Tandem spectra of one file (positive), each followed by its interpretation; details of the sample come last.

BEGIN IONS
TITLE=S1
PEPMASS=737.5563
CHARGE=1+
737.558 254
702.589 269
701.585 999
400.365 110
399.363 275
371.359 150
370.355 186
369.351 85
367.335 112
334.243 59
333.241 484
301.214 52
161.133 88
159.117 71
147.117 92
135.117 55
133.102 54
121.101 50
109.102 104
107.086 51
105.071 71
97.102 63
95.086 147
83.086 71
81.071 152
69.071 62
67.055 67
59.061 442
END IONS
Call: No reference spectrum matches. No confident formula. Precursor loses HCl to 701.585. Low-mass fragments fit 159.117 C12H15+, 135.117 C10H15+, 133.102 C10H13+, 109.102 C8H13+, 107.086 C8H11+, 105.071 C8H9+, 97.102 C7H13+, 95.086 C7H11+, 83.086 C6H11+, 81.071 C6H9+, 69.071 C5H9+, 67.055 C5H7+, 59.061 C2H7N2+. Retention time: 15.9 min.

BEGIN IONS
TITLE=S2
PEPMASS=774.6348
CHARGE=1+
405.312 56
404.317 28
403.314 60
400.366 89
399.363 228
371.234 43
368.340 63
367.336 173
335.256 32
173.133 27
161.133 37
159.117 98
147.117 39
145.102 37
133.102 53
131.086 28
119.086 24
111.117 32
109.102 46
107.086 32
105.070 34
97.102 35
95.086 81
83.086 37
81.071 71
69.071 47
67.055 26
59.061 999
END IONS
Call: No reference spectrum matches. No confident formula. Low-mass fragments fit 159.117 C12H15+, 133.102 C10H13+, 95.086 C7H11+, 81.071 C6H9+, 59.061 C2H7N2+. Retention time: 15.9 min.

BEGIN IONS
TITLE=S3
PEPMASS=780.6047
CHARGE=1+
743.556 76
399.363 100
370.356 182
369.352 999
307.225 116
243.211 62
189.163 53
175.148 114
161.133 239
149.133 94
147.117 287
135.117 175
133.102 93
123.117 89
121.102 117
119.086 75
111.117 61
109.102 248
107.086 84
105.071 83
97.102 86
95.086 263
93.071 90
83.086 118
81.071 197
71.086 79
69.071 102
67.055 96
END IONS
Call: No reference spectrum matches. No confident formula. Low-mass fragments fit 149.133 C11H17+, 147.117 C11H15+, 135.117 C10H15+, 133.102 C10H13+, 123.117 C9H15+, 121.102 C9H13+, 119.086 C9H11+, 111.117 C8H15+, 109.102 C8H13+, 107.086 C8H11+, 105.071 C8H9+, 97.102 C7H13+, 95.086 C7H11+, 93.071 C7H9+, 83.086 C6H11+, 81.071 C6H9+, 71.086 C5H11+, 69.071 C5H9+, 67.055 C5H7+. Retention time: 15.9 min.

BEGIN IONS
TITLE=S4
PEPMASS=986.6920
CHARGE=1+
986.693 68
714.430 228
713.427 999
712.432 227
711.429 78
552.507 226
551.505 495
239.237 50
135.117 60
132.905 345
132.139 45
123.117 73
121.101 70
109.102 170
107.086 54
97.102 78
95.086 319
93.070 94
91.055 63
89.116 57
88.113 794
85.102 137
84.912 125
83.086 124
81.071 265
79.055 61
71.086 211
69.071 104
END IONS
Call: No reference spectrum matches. No confident formula. Low-mass fragments fit 123.117 C9H15+, 121.101 C9H13+, 109.102 C8H13+, 107.086 C8H11+, 97.102 C7H13+, 95.086 C7H11+, 93.070 C7H9+, 91.055 C7H7+, 88.113 C5H14N+, 85.102 C6H13+, 83.086 C6H11+, 81.071 C6H9+, 79.055 C6H7+, 71.086 C5H11+, 69.071 C5H9+. Retention time: 15.9 min.

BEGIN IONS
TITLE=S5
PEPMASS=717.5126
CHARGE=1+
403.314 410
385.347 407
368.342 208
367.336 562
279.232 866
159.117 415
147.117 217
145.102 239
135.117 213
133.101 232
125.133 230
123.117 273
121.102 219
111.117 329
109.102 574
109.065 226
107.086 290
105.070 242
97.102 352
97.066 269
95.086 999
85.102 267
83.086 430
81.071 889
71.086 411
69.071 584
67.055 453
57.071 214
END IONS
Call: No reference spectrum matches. Formula candidates: C46H69O6+, score 0.09. Low-mass fragments fit 147.117 C11H15+, 145.102 C11H13+, 135.117 C10H15+, 133.101 C10H13+, 125.133 C9H17+, 123.117 C9H15+, 121.102 C9H13+, 111.117 C8H15+, 109.102 C8H13+, 107.086 C8H11+, 105.070 C8H9+, 97.102 C7H13+, 95.086 C7H11+, 85.102 C6H13+, 83.086 C6H11+, 81.071 C6H9+, 71.086 C5H11+, 69.071 C5H9+, 67.055 C5H7+, 57.071 C4H9+. Retention time: 15.9 min.

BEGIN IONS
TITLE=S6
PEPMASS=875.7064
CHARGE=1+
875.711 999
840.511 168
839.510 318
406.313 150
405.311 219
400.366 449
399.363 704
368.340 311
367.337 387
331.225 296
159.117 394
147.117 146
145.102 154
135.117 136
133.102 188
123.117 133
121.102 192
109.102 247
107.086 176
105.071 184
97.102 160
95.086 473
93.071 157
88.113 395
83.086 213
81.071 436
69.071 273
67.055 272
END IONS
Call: C55H96NaO6+; most likely C55H96O6 as [M+Na]+. No structure assigned. This scan alone may not settle the call. Retention time: 15.9 min.
Peaks:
  m/z 67.055 C5H7+
  m/z 69.071 C5H9+
  m/z 81.071 C6H9+
  m/z 83.086 C6H11+
  m/z 93.071 C7H9+
  m/z 95.086 C7H11+
  m/z 97.102 C7H13+
  m/z 105.071 C8H9+
  m/z 107.086 C8H11+
  m/z 109.102 C8H13+
  m/z 121.102 C9H13+
  m/z 123.117 C9H15+
  m/z 133.102 C10H13+
  m/z 135.117 C10H15+
  m/z 145.102 C11H13+
  m/z 147.117 C11H15+
  m/z 159.117 C12H15+
  m/z 331.225 C19H32NaO3+
  m/z 406.313 C25H42O4+•
  m/z 875.711 precursor

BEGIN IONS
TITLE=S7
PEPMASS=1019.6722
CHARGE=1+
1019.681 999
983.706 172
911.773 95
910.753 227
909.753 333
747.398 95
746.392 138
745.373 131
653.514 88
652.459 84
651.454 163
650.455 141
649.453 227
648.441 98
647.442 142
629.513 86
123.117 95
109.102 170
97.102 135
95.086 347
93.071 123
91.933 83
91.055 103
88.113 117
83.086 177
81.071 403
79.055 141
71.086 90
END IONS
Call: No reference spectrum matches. No confident formula. Precursor loses HCl to 983.706. Low-mass fragments fit 123.117 C9H15+, 109.102 C8H13+, 97.102 C7H13+, 95.086 C7H11+, 93.071 C7H9+, 91.055 C7H7+, 88.113 C5H14N+, 83.086 C6H11+, 81.071 C6H9+, 79.055 C6H7+, 71.086 C5H11+. Commonly read as 91.055 (benzyl or tropylium), though other structures fit. Retention time: 15.9 min.

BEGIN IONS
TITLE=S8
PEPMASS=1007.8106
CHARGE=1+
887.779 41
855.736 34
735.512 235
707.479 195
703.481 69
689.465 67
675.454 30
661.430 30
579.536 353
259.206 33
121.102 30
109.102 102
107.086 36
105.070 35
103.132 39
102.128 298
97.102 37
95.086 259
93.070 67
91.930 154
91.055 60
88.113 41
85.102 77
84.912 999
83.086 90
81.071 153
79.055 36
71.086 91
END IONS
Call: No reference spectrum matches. No confident formula. Low-mass fragments fit 109.102 C8H13+, 102.128 C6H16N+, 95.086 C7H11+, 93.070 C7H9+, 91.055 C7H7+, 85.102 C6H13+, 83.086 C6H11+, 81.071 C6H9+, 71.086 C5H11+. Retention time: 15.9 min.

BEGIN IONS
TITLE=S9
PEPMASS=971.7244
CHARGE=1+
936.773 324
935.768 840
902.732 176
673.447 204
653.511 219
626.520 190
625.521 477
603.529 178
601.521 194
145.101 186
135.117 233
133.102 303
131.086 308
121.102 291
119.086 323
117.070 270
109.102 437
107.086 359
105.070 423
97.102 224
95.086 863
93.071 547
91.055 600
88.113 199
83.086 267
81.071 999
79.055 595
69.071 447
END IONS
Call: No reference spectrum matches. No confident formula. Low-mass fragments fit 133.102 C10H13+, 131.086 C10H11+, 121.102 C9H13+, 119.086 C9H11+, 117.070 C9H9+, 109.102 C8H13+, 107.086 C8H11+, 105.070 C8H9+, 97.102 C7H13+, 95.086 C7H11+, 93.071 C7H9+, 91.055 C7H7+, 88.113 C5H14N+, 83.086 C6H11+, 81.071 C6H9+, 79.055 C6H7+, 69.071 C5H9+. Commonly read as 91.055 (benzyl or tropylium), though other structures fit. Retention time: 15.9 min.

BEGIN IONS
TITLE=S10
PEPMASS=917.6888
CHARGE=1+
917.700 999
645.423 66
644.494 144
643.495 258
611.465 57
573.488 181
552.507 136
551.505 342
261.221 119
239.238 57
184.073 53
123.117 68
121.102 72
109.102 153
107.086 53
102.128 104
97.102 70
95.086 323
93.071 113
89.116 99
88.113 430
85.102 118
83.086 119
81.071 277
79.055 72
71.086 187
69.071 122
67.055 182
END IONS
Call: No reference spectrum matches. No confident formula. Low-mass fragments fit 123.117 C9H15+, 121.102 C9H13+, 109.102 C8H13+, 107.086 C8H11+, 102.128 C6H16N+, 97.102 C7H13+, 95.086 C7H11+, 93.071 C7H9+, 88.113 C5H14N+, 85.102 C6H13+, 83.086 C6H11+, 81.071 C6H9+, 79.055 C6H7+, 71.086 C5H11+, 69.071 C5H9+, 67.055 C5H7+. Retention time: 15.9 min.

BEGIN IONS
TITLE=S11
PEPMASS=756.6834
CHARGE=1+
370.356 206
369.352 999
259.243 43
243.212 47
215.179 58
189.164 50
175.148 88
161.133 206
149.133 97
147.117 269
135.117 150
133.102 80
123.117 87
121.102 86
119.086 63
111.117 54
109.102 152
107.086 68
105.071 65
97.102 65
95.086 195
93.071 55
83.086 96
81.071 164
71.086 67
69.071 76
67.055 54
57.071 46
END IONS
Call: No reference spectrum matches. Formula candidates: C49H90NO4+, score 0.42. Low-mass fragments fit 161.133 C12H17+, 149.133 C11H17+, 147.117 C11H15+, 135.117 C10H15+, 133.102 C10H13+, 123.117 C9H15+, 121.102 C9H13+, 119.086 C9H11+, 111.117 C8H15+, 109.102 C8H13+, 107.086 C8H11+, 105.071 C8H9+, 97.102 C7H13+, 95.086 C7H11+, 93.071 C7H9+, 83.086 C6H11+, 81.071 C6H9+, 71.086 C5H11+, 69.071 C5H9+, 67.055 C5H7+. Retention time: 15.9 min.

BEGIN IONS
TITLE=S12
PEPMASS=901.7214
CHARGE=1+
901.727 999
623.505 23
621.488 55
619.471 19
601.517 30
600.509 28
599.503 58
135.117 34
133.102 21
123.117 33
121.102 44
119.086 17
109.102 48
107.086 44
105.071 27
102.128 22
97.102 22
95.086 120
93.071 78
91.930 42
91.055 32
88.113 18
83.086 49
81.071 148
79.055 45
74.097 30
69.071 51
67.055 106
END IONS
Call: Ion formula probably C57H98NaO6+. Retention time: 15.9 min.
Peaks:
  m/z 67.055 C5H7+
  m/z 69.071 C5H9+
  m/z 79.055 C6H7+
  m/z 81.071 C6H9+
  m/z 83.086 C6H11+
  m/z 91.055 C7H7+
  m/z 93.071 C7H9+
  m/z 95.086 C7H11+
  m/z 97.102 C7H13+
  m/z 105.071 C8H9+
  m/z 107.086 C8H11+
  m/z 109.102 C8H13+
  m/z 119.086 C9H11+
  m/z 121.102 C9H13+
  m/z 123.117 C9H15+
  m/z 133.102 C10H13+
  m/z 135.117 C10H15+
  m/z 601.517 C37H70NaO4+
  m/z 901.727 precursor

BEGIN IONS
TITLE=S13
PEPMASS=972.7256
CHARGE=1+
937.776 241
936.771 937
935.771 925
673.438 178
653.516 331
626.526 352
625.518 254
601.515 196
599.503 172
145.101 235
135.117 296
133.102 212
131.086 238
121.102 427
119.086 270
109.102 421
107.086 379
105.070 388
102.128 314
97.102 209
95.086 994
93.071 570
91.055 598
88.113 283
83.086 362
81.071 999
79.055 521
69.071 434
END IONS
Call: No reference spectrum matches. No confident formula. Low-mass fragments fit 135.117 C10H15+, 133.102 C10H13+, 131.086 C10H11+, 121.102 C9H13+, 119.086 C9H11+, 109.102 C8H13+, 107.086 C8H11+, 105.070 C8H9+, 102.128 C6H16N+, 97.102 C7H13+, 95.086 C7H11+, 93.071 C7H9+, 91.055 C7H7+, 88.113 C5H14N+, 83.086 C6H11+, 81.071 C6H9+, 79.055 C6H7+, 69.071 C5H9+. Commonly read as 91.055 (benzyl or tropylium), though other structures fit. Retention time: 15.9 min.

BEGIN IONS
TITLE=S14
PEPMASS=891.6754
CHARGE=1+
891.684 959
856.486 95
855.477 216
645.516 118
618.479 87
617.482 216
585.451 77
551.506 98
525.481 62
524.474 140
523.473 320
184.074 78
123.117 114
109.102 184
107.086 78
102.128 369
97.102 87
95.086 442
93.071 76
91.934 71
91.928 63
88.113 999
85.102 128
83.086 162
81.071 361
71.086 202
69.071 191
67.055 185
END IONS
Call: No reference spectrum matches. No confident formula. Low-mass fragments fit 123.117 C9H15+, 109.102 C8H13+, 107.086 C8H11+, 102.128 C6H16N+, 97.102 C7H13+, 95.086 C7H11+, 93.071 C7H9+, 88.113 C5H14N+, 85.102 C6H13+, 83.086 C6H11+, 81.071 C6H9+, 71.086 C5H11+, 69.071 C5H9+, 67.055 C5H7+. Retention time: 15.9 min.

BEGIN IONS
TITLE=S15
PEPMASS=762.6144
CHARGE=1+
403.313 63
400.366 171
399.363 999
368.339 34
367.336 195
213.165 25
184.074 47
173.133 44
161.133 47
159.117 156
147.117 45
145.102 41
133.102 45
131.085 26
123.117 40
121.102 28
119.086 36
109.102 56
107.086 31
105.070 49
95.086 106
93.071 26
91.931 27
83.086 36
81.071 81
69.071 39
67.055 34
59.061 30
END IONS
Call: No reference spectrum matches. No confident formula. Low-mass fragments fit 159.117 C12H15+, 109.102 C8H13+, 95.086 C7H11+, 81.071 C6H9+. Retention time: 15.9 min.

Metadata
Sample origin: Homo sapiens
Acquired on: Q-Exactive
Study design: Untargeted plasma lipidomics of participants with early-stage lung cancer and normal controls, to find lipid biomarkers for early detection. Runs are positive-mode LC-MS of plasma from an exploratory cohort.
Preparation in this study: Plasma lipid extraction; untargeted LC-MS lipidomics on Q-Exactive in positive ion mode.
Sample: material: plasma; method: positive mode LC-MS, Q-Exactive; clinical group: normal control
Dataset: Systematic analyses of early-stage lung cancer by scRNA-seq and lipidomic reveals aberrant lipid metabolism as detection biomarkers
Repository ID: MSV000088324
